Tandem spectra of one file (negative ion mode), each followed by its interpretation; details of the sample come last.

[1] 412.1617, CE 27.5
[59.0137,960] C2H3O2-
[71.0138,390]
[93.0348,700] C6H5O-
[101.0243,430] C4H5O3-
[123.0455,400] C7H7O2-
[135.0454,390]
[146.0374,930]
[151.0400,770] C8H7O3-
[161.0242,400] C9H5O3-
[163.0400,360]
[174.0687,1080] C11H10O2-•
[189.0919,2020] C12H13O2-
[205.0867,710] C12H13O3-
[206.0949,1899] C12H14O3-•
[206.1163,590]
[207.1028,10000] C12H15O3-
[208.1069,490]
[250.1083,780] C13H16NO4-
[280.0621,380]
[336.1578,570]
[351.1819,460]
[369.1553,610] C18H25O8- (HNCO lost)
What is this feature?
Tentative composition C19H26NO9-.

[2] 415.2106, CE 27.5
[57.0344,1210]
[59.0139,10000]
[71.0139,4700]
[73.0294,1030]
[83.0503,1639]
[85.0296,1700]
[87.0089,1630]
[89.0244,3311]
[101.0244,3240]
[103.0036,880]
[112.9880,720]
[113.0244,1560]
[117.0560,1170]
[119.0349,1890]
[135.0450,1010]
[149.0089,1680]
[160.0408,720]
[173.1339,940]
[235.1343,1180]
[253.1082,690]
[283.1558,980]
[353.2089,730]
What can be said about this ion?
Fragments with one fitting formula: 173.1339 C13H17-, 117.0560 C5H9O3-, 113.0244 C5H5O3-, 103.0036 C3H3O4-, 101.0244 C4H5O3-, 89.0244 C3H5O3-, 87.0089 C3H3O3-, 85.0296 C4H5O2-, 83.0503 C5H7O-, 73.0294 C3H5O2-, 71.0139 C3H3O2-, 59.0139 C2H3O2-, 57.0344 C3H5O-. Often a marker: 113.0244 (hexuronic acid or hexose fragment), 89.0244 (lactate); isomers are possible. Candidate ion formulas, none certain: C17H36O9P- (100% of fragment height); C24H31O6- (97% of fragment height).

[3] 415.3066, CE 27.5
[59.0139,10000] C2H3O2-
[73.0299,400] C3H5O2-
[106.9389,390]
[126.9049,1240]
[198.1310,390]
[200.0595,370]
[287.7504,390]
[289.0883,380]
[308.2328,370]
[321.9889,420]
Best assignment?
Tentative composition C23H43O6-.

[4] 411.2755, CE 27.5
[59.0138,10000] C2H3O2-
[100.9331,850]
[139.8873,870]
[353.2002,1400]
Identity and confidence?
C23H39O6-; most likely C23H40O6 as [M-H]-. No structure assigned.

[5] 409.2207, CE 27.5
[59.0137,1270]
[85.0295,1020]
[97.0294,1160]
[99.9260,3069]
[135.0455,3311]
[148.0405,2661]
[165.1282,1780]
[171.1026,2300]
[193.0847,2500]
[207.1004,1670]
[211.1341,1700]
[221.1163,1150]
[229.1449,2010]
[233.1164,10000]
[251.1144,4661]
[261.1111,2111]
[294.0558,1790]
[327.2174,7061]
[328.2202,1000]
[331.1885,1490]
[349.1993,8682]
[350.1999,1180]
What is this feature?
Precursor loses C2H4O2 to 349.1993. Fragments with one fitting formula: 97.0294 C5H5O2-, 85.0295 C4H5O2-, 59.0137 C2H3O2-.

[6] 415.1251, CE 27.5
[59.0139,890] C2H3O2-
[69.0346,280]
[71.0138,250]
[71.0501,850] C4H7O-
[72.9931,230]
[89.0245,220]
[93.0347,4741] C6H5O-
[94.0380,220]
[97.0298,290]
[113.0249,240]
[115.0402,3181] C5H7O3-
[137.0246,10000] C7H5O3-
[138.0282,360]
[170.9979,260]
[171.0518,590] C4H11O7-
[185.0135,310]
[197.0308,1490] C5H9O8-
[213.0083,2159]
[217.0022,230]
[273.0302,790]
[299.0773,280]
[355.0161,940]
Best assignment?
C18H23O11-; most likely C18H24O11 as [M-H]-. No structure assigned.

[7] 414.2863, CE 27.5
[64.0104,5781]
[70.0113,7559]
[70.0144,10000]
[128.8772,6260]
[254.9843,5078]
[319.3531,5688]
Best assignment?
Tentative composition C22H40NO6-. Some main peaks are unassigned, so the spectrum may be mixed.

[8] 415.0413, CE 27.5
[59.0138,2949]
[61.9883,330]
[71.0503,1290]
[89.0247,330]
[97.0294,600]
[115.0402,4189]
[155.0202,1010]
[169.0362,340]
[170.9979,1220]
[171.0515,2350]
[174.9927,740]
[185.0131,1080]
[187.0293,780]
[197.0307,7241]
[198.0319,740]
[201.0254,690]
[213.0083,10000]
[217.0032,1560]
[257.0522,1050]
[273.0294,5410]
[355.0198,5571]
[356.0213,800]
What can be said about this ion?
Precursor loses C2H4O2 to 355.0198. Fragments with one fitting formula: 115.0402 C5H7O3-, 71.0503 C4H7O-, 59.0138 C2H3O2-.

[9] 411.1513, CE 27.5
[59.0139,6318] C2H3O2-
[60.0170,140]
[61.9882,260]
[69.0344,260]
[71.0139,730] C3H3O2-
[73.0295,580] C3H5O2-
[83.0141,430] C4H3O2-
[85.0297,460] C4H5O2-
[85.0660,10000] C5H9O-
[86.0695,270]
[89.0245,550] C3H5O3-
[101.0246,1070] C4H5O3-
[113.0246,1350] C5H5O3-
[113.0610,2250] C6H9O2-
[115.0403,1880] C5H7O3-
[119.0352,380]
[129.0558,700] C6H9O3-
[143.0349,200]
[157.0506,710] C7H9O4-
[161.0458,410] C6H9O5-
[189.0771,2271] C8H13O5-
[200.9194,130]
Which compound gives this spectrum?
Tentative composition C16H27O12-.

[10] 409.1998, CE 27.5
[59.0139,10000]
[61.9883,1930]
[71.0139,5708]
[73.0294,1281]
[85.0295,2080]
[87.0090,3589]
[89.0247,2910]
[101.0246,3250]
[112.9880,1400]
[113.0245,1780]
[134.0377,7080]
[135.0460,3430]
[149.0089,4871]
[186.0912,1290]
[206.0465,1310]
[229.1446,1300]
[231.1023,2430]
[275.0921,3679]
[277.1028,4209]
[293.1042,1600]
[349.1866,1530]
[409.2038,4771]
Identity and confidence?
Fragments with one fitting formula: 113.0245 C5H5O3-, 101.0246 C4H5O3-, 89.0247 C3H5O3-, 87.0090 C3H3O3-, 85.0295 C4H5O2-, 73.0294 C3H5O2-, 71.0139 C3H3O2-, 59.0139 C2H3O2-. Often a marker: 113.0245 (hexuronic acid or hexose fragment), 89.0247 (lactate); isomers are possible.

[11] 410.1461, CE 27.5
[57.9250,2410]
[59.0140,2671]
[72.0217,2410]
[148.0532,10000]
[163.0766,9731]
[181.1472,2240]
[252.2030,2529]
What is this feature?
Candidate ion formulas, none certain: C19H24NO9- (78% of fragment height). The first would be C19H25NO9 as [M-H]-. Assuming C19H24NO9-: fragments: 163.0766 C10H11O2-, 59.0140 C2H3O2-.

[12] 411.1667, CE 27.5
[59.0137,240] C2H3O2-
[87.0452,560] C4H7O2-
[93.0347,640] C6H5O-
[95.0139,840] C5H3O2-
[108.0219,440] C6H4O2-•
[121.0297,1660] C7H5O2-
[123.0090,430]
[123.0452,230] C7H7O2-
[125.0610,290] C7H9O2-
[134.0375,250] C8H6O2-•
[136.0169,480] C7H4O3-•
[153.0556,230] C8H9O3-
[167.0715,250] C9H11O3-
[185.0973,340] C13H13O-
[203.1080,810] C13H15O2-
[291.1604,920] C17H23O4-
[293.1395,500] C16H21O5-
[307.1551,1070] C17H23O5-
[335.1503,1500] C18H23O6- (C2H4O3 lost)
[339.1806,870] C18H27O6- (C2O3 lost)
[367.1780,360] C19H27O7- (CO2 lost)
[411.1663,10000] C20H27O9- precursor
Identity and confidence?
Tentative composition C20H27O9-.

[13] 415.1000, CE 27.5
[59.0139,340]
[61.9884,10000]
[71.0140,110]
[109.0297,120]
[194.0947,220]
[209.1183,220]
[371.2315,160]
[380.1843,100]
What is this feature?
Candidate ion formulas, none certain: C16H19N2O11- (88% of fragment height); C17H23N2O6S2- (88% of fragment height).

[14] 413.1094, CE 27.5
[59.0139,3240] C2H3O2-
[61.9883,220]
[71.0139,190]
[82.9543,160]
[93.0347,350]
[104.0270,390]
[109.0295,150]
[125.0243,430] C6H5O3-
[137.0243,430] C7H5O3-
[148.0168,860]
[161.0247,170]
[176.0116,6689]
[177.0160,330]
[189.0554,140]
[191.0352,10000] C10H7O4-
[192.0388,550]
[207.0296,150]
[207.1027,190]
[235.0243,160]
[250.0492,150]
[293.0876,240]
[413.1097,510] C18H21O11- precursor
Which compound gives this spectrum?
[M+CH3COO]- of C16H18O9; probably Scopolin, COc1cc2ccc(=O)oc2cc1OC1OC(CO)C(O)C(O)C1O or a near isomer. Likely class: Coumarins and derivatives.
Chance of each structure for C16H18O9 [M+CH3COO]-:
Scopolin, COc1cc2ccc(=O)oc2cc1OC1OC(CO)C(O)C(O)C1O: 0.36
Magnolioside, COc1cc2oc(=O)ccc2cc1OC1OC(CO)C(O)C(O)C1O: 0.07
something else: 0.57

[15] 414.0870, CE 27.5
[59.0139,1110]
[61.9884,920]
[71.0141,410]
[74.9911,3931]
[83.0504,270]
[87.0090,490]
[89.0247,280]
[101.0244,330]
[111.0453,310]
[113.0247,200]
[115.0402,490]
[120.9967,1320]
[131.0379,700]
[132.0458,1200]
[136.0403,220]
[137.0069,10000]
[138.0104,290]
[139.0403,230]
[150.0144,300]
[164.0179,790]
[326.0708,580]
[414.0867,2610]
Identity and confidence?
Fragments with one fitting formula: 59.0139 C2H3O2-. Candidate ion formulas, none certain: C17H20NO9S- (97% of fragment height).

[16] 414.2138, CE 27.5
[59.0138,10000] C2H3O2-
[71.0139,6309] C3H3O2-
[73.0293,1270] C3H5O2-
[74.0246,2561] C2H4NO2-
[87.0090,2330] C3H3O3-
[89.0246,3899] C3H5O3-
[101.0246,3760] C4H5O3-
[114.0566,1360] C5H8NO2-
[119.0353,2800] C4H7O4-
[121.0295,3059] C7H5O2-
[125.0246,1660] C6H5O3-
[133.0295,2010] C8H5O2-
[135.0452,2220] C8H7O2-
[137.0242,1940] C7H5O3-
[149.0091,1770] C4H5O6-
[157.0536,1000] C10H7NO-•
[160.0402,2800] C9H6NO2-
[161.0249,1429] C9H5O3-
[169.1233,1420] C10H17O2-
[179.0349,2061] C9H7O4-
[283.1557,1880] C15H23O5-
[293.0883,1390]
Which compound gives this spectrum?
Tentative composition C20H32NO8-.

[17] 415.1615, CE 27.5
[59.0138,530] C2H3O2-
[71.0139,490] C3H3O2-
[73.0296,120]
[85.0295,140]
[89.0245,200]
[101.0245,220]
[113.0244,110]
[121.0295,370]
[133.0297,110]
[135.0454,510] C8H7O2-
[145.0296,200]
[146.0376,5918] C9H6O2-•
[147.0416,270]
[161.0247,210]
[161.0610,1740] C10H9O2-
[163.0403,170]
[164.0482,3889] C9H8O3-•
[165.0520,140]
[179.0372,190]
[179.0715,10000] C10H11O3-
[180.0752,460]
[267.0988,170]
Identity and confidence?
Tentatively COc1cc(C=CCO)ccc1OC(CO)COC1OC(CO)C(O)C(O)C1O or a related isomer (C19H28O10, [M-H]-).
Chance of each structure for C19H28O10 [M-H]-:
COc1cc(C=CCO)ccc1OC(CO)COC1OC(CO)C(O)C(O)C1O: 0.32
something else: 0.68

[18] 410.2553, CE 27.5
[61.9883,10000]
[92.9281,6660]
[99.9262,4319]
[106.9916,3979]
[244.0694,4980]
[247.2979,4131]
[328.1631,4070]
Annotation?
Tentative composition C22H36NO6-. Some main peaks are unassigned, so the spectrum may be mixed.

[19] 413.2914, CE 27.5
[59.0138,10000] C2H3O2-
[61.9017,2020]
[96.9604,2729]
[262.9549,2271]
Which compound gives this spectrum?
C23H41O6-; most likely C23H42O6 as [M-H]-. No structure assigned.

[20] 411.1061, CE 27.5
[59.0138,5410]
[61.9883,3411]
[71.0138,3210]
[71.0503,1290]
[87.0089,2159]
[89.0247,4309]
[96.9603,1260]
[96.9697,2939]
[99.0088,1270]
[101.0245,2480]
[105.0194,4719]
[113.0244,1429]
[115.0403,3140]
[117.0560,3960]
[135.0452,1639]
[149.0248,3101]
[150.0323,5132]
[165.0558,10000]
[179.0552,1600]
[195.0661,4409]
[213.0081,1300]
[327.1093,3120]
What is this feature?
Fragments with one fitting formula: 117.0560 C5H9O3-, 115.0403 C5H7O3-, 113.0244 C5H5O3-, 105.0194 C3H5O4-, 101.0245 C4H5O3-, 99.0088 C4H3O3-, 89.0247 C3H5O3-, 87.0089 C3H3O3-, 71.0503 C4H7O-, 71.0138 C3H3O2-, 59.0138 C2H3O2-. Often a marker: 89.0247 (lactate); isomers are possible.

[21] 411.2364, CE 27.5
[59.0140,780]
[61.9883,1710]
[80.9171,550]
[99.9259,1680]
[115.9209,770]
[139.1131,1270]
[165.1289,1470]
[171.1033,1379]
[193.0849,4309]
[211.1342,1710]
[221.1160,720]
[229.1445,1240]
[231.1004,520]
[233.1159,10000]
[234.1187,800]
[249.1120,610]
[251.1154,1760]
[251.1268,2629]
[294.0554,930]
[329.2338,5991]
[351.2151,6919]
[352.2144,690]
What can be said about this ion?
Precursor loses C2H4O2 to 351.2151. Fragments with one fitting formula: 171.1033 C9H15O3-, 165.1289 C11H17O-, 139.1131 C9H15O-, 59.0140 C2H3O2-.

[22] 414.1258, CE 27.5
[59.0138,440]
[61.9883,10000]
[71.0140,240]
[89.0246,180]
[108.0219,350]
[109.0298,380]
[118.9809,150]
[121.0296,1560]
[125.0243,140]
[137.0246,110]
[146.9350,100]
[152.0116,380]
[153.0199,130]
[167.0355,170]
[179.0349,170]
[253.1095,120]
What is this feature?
Candidate ion formulas, none certain: C14H24NO13- (93% of fragment height); C15H28NO8S2- (97% of fragment height). Assuming C14H24NO13-: main product ions: 121.0296 C7H5O2-, 59.0138 C2H3O2-.

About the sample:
Study organism: Clematis chinensis
Mass spectrometer: Q Exactive
Title: Reference metabolome of Clematis chinensis, several tissues, redundant spectra removed
